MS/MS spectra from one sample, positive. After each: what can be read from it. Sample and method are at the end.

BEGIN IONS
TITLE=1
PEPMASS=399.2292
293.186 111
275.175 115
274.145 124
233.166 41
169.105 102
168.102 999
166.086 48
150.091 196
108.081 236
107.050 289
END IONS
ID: C23H31N2O4+; most likely C23H30N2O4 as [M+H]+. No structure assigned. Retention 6.1 min.
Peaks: 293.186 C16H25N2O3+ | 275.175 C16H23N2O2+ | 274.145 C16H20NO3+ | 233.166 C14H21N2O+ | 168.102 C9H14NO2+ | 166.086 C9H12NO2+ | 150.091 C9H12NO+ | 108.081 C7H10N+ | 107.050 C7H7O+

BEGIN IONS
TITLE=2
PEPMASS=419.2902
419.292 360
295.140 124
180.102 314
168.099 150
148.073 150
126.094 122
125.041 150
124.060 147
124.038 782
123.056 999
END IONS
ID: Unknown. Retention 6.1 min.

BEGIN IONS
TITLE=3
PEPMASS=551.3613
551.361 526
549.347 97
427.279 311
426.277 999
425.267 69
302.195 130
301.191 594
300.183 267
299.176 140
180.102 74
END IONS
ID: Best ion formula, uncertain: C32H47N4O4+. Retention 6.1 min.
Peaks: 551.361 C32H47N4O4+ (precursor) | 425.267 C27H37O4+ | 301.191 C18H25N2O2+ | 299.176 C18H23N2O2+ | 180.102 C10H14NO2+

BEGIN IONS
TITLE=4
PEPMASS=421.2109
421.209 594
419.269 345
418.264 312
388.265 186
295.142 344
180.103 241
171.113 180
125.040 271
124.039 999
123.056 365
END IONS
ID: Best ion formula, uncertain: C23H30N2NaO4+. This ion alone may not settle the call. Retention 6.1 min.

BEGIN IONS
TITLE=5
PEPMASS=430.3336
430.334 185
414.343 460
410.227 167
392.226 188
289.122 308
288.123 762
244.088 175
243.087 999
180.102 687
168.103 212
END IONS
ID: Best ion formula, uncertain: C27H44NO3+. This scan alone may not settle the call. Much of the strong signal is not assigned to this ion. Retention 6.2 min.

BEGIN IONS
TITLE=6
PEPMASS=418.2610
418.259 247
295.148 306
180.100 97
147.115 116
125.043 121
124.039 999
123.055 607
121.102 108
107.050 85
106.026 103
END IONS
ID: Best ion formula, uncertain: C21H40NO5S+. This scan alone may not settle the call. Retention 6.2 min.
Peaks: 418.259 C21H40NO5S+ (precursor) | 180.100 C10H14NO2+ | 124.039 C6H6NO2+ | 121.102 C9H13+ | 107.050 C7H7O+

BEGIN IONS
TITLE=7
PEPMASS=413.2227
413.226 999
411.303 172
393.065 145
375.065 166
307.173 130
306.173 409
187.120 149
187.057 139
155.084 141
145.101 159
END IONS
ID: Small ions: 145.101 C11H13+. Retention 6.2 min.

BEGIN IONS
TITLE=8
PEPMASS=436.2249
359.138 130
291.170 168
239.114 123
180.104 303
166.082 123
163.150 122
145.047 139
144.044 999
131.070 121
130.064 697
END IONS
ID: C25H30N3O4+; most likely C25H29N3O4 as [M+H]+. No structure assigned. This scan alone may not settle the call. Retention 6.2 min.
Peaks: 359.138 C22H19N2O3+ | 291.170 C16H23N2O3+ | 166.082 C4H12N3O4+ | 144.044 C9H6NO+ | 130.064 C9H8N+

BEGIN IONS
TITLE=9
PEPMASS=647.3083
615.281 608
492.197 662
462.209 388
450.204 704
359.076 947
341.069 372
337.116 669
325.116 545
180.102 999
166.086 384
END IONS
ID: Best ion formula, uncertain: C35H43N4O8+. This scan alone may not settle the call. Retention 6.3 min.
Peaks: 615.281 C34H39N4O7+ | 492.197 C28H30NO7+ | 462.209 C24H32NO8+ | 325.116 C18H17N2O4+ | 180.102 C10H14NO2+ | 166.086 C9H12NO2+

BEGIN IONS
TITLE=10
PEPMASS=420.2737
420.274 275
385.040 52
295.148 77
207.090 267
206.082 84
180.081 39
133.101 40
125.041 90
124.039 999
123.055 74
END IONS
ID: Best ion formula, uncertain: C24H38NO5+. Retention 6.3 min.
Peaks: 420.274 C24H38NO5+ (precursor) | 206.082 C11H12NO3+ | 124.039 C6H6NO2+

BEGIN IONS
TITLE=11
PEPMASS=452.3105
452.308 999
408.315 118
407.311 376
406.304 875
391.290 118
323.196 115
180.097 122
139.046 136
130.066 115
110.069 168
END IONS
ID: C24H42N3O5+; most likely C24H41N3O5 as [M+H]+. No structure assigned. This scan alone may not settle the call. Retention 6.3 min.
Peaks: 452.308 C24H42N3O5+ (precursor) | 406.304 C23H40N3O3+ | 323.196 C17H27N2O4+ | 180.097 C5H14N3O4+ | 130.066 C9H8N+
Ranked candidates for C24H41N3O5 [M+H]+: O=C(O)CCCCCCCCCCCCCCCCC(=O)NC(Cc1cnc[nH]1)C(=O)O (in silico): 0.13 | not listed: 0.87

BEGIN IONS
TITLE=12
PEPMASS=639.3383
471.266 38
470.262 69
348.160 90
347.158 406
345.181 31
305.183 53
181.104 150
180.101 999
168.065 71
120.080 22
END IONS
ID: C34H47N4O8+; most likely C34H46N4O8 as [M+H]+. No structure assigned. Likely class: Tetrapyrroles and derivatives. Retention 6.4 min.
Peaks: 470.262 C26H36N3O5+ | 347.158 C18H23N2O5+ | 180.101 C10H14NO2+ | 168.065 C8H10NO3+

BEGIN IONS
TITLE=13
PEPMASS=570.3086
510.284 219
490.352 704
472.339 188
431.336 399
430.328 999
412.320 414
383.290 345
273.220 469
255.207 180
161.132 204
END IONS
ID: C29H48NO8S+; most likely C29H47NO8S as [M+H]+. No structure assigned. Retention 6.4 min.

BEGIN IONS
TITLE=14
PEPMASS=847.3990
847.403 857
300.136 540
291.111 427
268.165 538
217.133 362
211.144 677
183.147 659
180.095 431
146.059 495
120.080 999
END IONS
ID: No annotation. Retention 6.4 min.

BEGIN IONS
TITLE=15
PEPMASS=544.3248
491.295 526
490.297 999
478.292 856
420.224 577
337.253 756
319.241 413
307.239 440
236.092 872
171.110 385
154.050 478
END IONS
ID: Best ion formula, uncertain: C31H46NO7+. This scan alone may not settle the call. Retention 6.4 min.
Peaks: 490.297 C31H40NO4+ | 478.292 C30H40NO4+ | 337.253 C24H33O+ | 319.241 C24H31+ | 307.239 C23H31+ | 236.092 C12H14NO4+ | 154.050 C7H8NO3+
Ranked candidates for C31H45NO7 [M+H]+: CC(CCC(=O)Nc1ccc(O)c(C(=O)O)c1)C1CCC2C3C(O)CC4CC(O)CCC4(C)C3CC(O)C12C (in silico): 0.12 | not listed: 0.88

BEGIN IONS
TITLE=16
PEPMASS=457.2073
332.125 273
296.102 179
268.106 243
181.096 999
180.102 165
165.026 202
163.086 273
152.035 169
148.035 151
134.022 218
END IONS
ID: Tentative formulas, best first: C23H29N4O6+ (score 0.10, explains 83%). Retention 6.4 min.

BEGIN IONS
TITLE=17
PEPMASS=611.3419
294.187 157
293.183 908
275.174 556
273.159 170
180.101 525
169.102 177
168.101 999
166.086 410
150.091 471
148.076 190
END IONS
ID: C33H47N4O7+; most likely C33H46N4O7 as [M+H]+. No structure assigned. Likely class: Tetrapyrroles and derivatives. This scan alone may not settle the call. Retention 6.4 min.
Peaks: 275.174 C16H23N2O2+ | 273.159 C16H21N2O2+ | 180.101 C10H14NO2+ | 168.101 C9H14NO2+ | 166.086 C9H12NO2+ | 150.091 C9H12NO+ | 148.076 C9H10NO+

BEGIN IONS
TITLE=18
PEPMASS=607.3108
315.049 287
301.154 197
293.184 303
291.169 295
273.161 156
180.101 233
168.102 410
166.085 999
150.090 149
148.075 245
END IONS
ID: C33H43N4O7+; most likely C33H42N4O7 as [M+H]+. No structure assigned. Likely class: Tetrapyrroles and derivatives. This scan alone may not settle the call. Retention 6.5 min.
Peaks: 301.154 C17H21N2O3+ | 293.184 C16H25N2O3+ | 291.169 C16H23N2O3+ | 273.161 C16H21N2O2+ | 180.101 C10H14NO2+ | 168.102 C9H14NO2+ | 166.085 C9H12NO2+ | 148.075 C9H10NO+

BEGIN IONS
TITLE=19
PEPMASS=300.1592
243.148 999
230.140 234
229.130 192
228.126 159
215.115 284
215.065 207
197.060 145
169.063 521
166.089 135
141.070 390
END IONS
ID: Best ion formula, uncertain: C18H22NO3+. This scan alone may not settle the call. Much of the strong signal is not assigned to this ion. Retention 6.5 min.

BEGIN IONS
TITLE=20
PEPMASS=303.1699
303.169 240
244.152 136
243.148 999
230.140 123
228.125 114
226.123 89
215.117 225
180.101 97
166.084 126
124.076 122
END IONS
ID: [M+H]+ of C17H22N2O3; a weak lead is CCC1=C(C)C(=O)NC1=Cc1[nH]c(C)c(CCC(=O)O)c1C or something close to it. Likely class: Tetrapyrroles and derivatives. Retention 6.5 min.
Peaks: 303.169 C17H23N2O3+ (precursor) | 243.148 C15H19N2O+ | 226.123 C15H16NO+ | 215.117 C13H15N2O+ | 180.101 C10H14NO2+ | 124.076 C7H10NO+
Ranked candidates for C17H22N2O3 [M+H]+: CCC1=C(C)C(=O)NC1=Cc1[nH]c(C)c(CCC(=O)O)c1C: 0.10 | CCC1=C(CC)C(=Cc2[nH]cc(CCC(=O)O)c2C)NC1=O: 0.04 | CCC1=C(C)C(=O)NC1=Cc1cc(C)c(CCCC(=O)O)[nH]1: 0.03 | not listed: 0.83

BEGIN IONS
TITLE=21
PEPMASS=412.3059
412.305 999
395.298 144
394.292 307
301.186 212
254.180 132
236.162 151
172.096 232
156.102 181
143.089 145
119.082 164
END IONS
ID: Best ion formula, uncertain: C23H42NO5+. Retention 6.5 min.

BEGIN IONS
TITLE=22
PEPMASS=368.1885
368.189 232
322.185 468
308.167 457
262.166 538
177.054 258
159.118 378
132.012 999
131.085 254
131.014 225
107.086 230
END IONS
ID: Best ion formula, uncertain: C19H30NO4S+. Retention 6.6 min.
Peaks: 368.189 C19H30NO4S+ (precursor) | 322.185 C18H28NO2S+ | 308.167 C17H26NO2S+ | 177.054 C10H9O3+ | 132.012 C4H6NO2S+ | 131.085 C10H11+ | 107.086 C8H11+

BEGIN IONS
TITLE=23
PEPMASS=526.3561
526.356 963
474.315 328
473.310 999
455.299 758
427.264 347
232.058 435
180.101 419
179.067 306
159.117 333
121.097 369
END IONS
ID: Small ions: 159.117 C12H15+. Retention 6.6 min.

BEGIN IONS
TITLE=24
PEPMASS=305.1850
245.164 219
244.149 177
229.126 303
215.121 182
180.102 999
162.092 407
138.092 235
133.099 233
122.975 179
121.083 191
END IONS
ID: Composition C17H25N2O3+; not identified further. This scan alone may not settle the call. Much of the strong signal is not assigned to this ion. Retention 6.6 min.

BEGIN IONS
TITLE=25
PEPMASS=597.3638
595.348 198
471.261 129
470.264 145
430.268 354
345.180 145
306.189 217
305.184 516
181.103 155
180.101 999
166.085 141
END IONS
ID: Tentatively Stercobilinogen, CCC1C(=O)NC(Cc2[nH]c(Cc3[nH]c(CC4NC(=O)C(C)C4CC)c(C)c3CCC(=O)O)c(CCC(=O)O)c2C)C1C (C33H48N4O6, [M+H]+). Retention 6.6 min.
Peaks: 470.264 C26H36N3O5+ | 430.268 C24H36N3O4+ | 345.180 C19H25N2O4+ | 305.184 C17H25N2O3+ | 180.101 C10H14NO2+
Ranked candidates for C33H48N4O6 [M+H]+: Stercobilinogen, CCC1C(=O)NC(Cc2[nH]c(Cc3[nH]c(CC4NC(=O)C(C)C4CC)c(C)c3CCC(=O)O)c(CCC(=O)O)c2C)C1C: 0.69 | not listed: 0.31

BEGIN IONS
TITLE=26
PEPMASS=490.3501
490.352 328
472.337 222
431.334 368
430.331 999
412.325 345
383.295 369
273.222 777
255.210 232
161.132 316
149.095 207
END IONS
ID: C29H48NO5+; most likely C29H47NO5 as [M+H]+. No structure assigned. Likely class: Steroids and steroid derivatives. Retention 6.7 min.
Peaks: 490.352 C29H48NO5+ (precursor) | 430.331 C27H44NO3+ | 383.295 C26H39O2+ | 273.222 C19H29O+ | 255.210 C19H27+ | 161.132 C12H17+ | 149.095 C10H13O+
Ranked candidates for C29H47NO5 [M+H]+: CC(=O)OC1CC(CO)CNC12OC1CC3C4CCC5CC(O)CCC5(C)C4CCC3(C)C1C2C (in silico): 0.15 | CC(=O)OC1CCC2(C)C(CCC3C2CCC2(C)C3CC3OC4(NCC(CO)CC4O)C(C)C32)C1 (in silico): 0.03 | not listed: 0.82

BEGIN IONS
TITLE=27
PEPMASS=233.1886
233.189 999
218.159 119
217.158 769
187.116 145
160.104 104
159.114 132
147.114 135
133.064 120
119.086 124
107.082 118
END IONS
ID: Best ion formula, uncertain: C16H25O+. This scan alone may not settle the call. Retention 6.7 min.
Peaks: 233.189 C16H25O+ (precursor) | 217.158 C15H21O+ | 133.064 C9H9O+ | 119.086 C9H11+
Ranked candidates for C16H24O [M+H]+: 1-(2,6,6-Trimethyl-2-cyclohexen-1-yl)-1,6-heptadien-3-one, C=CCCC(=O)C=CC1C(C)=CCCC1(C)C: 0.26 | not listed: 0.74

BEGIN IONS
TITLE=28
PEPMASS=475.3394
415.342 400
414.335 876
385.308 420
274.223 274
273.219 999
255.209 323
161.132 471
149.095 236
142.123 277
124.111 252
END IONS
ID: Best ion formula, uncertain: C29H47O5+. This scan alone may not settle the call. Retention 6.7 min.
Peaks: 385.308 C26H41O2+ | 273.219 C19H29O+ | 255.209 C19H27+ | 161.132 C12H17+ | 149.095 C10H13O+

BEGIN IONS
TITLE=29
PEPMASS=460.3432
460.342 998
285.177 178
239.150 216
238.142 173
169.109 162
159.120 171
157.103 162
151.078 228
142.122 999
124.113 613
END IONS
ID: Tentative formulas, best first: C25H50NO4S+ (score 0.14, explains 66%). Small ions: 124.113 C8H14N+. Retention 6.8 min.

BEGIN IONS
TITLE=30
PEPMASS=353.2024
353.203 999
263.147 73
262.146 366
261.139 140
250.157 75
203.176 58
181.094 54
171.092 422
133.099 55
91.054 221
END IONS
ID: Small ions: 91.054 C7H7+. Retention 6.8 min.

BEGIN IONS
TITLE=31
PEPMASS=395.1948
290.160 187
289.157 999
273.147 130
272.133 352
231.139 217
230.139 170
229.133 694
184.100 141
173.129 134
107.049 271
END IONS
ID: Best ion formula, uncertain: C23H27N2O4+. This scan alone may not settle the call. Retention 6.8 min.
Peaks: 289.157 C21H21O+ | 273.147 C17H21O3+ | 230.139 C11H20NO4+ | 229.133 C14H17N2O+ | 173.129 C8H17N2O2+ | 107.049 C7H7O+

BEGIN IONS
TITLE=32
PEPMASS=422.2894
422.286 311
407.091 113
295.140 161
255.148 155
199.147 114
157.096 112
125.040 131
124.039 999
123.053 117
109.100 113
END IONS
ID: Best ion formula, uncertain: C24H40NO5+. This scan alone may not settle the call. Retention 6.9 min.
Peaks: 422.286 C24H40NO5+ (precursor) | 199.147 C15H19+ | 124.039 C6H6NO2+ | 109.100 C8H13+

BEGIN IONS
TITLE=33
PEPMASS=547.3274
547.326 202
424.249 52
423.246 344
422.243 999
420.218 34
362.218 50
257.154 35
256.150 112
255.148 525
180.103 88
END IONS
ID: C32H43N4O4+; most likely C32H42N4O4 as [M+H]+. No structure assigned. Likely class: Tetrapyrroles and derivatives. Retention 6.9 min.
Peaks: 547.326 C32H43N4O4+ (precursor) | 422.243 C25H32N3O3+ | 255.148 C16H19N2O+ | 180.103 C10H14NO2+

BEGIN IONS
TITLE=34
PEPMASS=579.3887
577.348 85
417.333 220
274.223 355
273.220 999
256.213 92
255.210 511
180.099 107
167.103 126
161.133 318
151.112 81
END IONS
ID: [M+H]+ of C33H54O8; a weak lead is Timosaponin a1, CC1CCC2(OC1)OC1CC3C4CCC5CC(OC6OC(CO)C(O)C(O)C6O)CCC5(C)C4CCC3(C)C1C2C or something close to it. Retention 6.9 min.
Peaks: 417.333 C27H45O3+ | 273.220 C19H29O+ | 255.210 C19H27+ | 161.133 C12H17+ | 151.112 C10H15O+
Ranked candidates: Timosaponin a1, CC1CCC2(OC1)OC1CC3C4CCC5CC(OC6OC(CO)C(O)C(O)C6O)CCC5(C)C4CCC3(C)C1C2C as [M+H]+: 0.14 | Asparagoside B, CC(CCC1(O)OC2CC3C4CCC5CC(O)CCC5(C)C4CCC3(C)C2C1C)COC1OC(CO)C(O)C(O)C1O as [M+H-H2O]+: 0.07 | not listed: 0.79

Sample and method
Listed for the study as a whole: Homo sapiens, Rattus norvegicus
Instrument: maXis
Preparation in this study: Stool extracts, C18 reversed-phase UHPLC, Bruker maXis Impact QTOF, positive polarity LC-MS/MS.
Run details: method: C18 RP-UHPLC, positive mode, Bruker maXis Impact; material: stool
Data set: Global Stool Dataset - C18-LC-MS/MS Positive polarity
